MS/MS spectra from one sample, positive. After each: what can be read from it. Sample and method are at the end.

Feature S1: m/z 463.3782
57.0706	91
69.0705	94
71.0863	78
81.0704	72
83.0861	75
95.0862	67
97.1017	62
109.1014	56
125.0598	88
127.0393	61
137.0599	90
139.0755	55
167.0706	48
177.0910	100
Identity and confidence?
Fragments with one fitting formula: 167.0706 C9H11O3+, 127.0393 C6H7O3+, 125.0598 C7H9O2+, 109.1014 C8H13+, 97.1017 C7H13+, 95.0862 C7H11+, 83.0861 C6H11+, 81.0704 C6H9+, 69.0705 C5H9+. Formula: undetermined. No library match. RT = 529 s

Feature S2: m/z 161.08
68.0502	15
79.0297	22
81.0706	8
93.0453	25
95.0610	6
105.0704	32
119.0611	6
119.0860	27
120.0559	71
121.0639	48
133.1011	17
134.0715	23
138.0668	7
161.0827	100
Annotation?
Fragments with one fitting formula: 95.0610 C5H7N2+, 93.0453 C5H5N2+, 81.0706 C6H9+, 79.0297 C4H3N2+. Formula: undetermined. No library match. RT = 528 s

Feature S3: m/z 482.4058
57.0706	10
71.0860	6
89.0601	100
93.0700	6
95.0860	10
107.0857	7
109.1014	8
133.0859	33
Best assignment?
Fragments with one fitting formula: 109.1014 C8H13+, 107.0857 C8H11+, 95.0860 C7H11+, 93.0700 C7H9+, 89.0601 C4H9O2+, 71.0860 C5H11+. Possible markers: 89.0601 (polyethylene glycol unit). Formula: undetermined. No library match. RT = 527 s

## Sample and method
Species: Euphorbiaceae
Instrument: Q-Exactive Plus
Preparation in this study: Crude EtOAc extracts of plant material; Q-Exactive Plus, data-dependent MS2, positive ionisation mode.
Extract: ethyl acetate
Setting: New Caledonia
Material: plant crude extract
Method: Q-Exactive Plus, ddMS2, positive mode
Study: New Caledonian Euphorbiaceae part1
Accession: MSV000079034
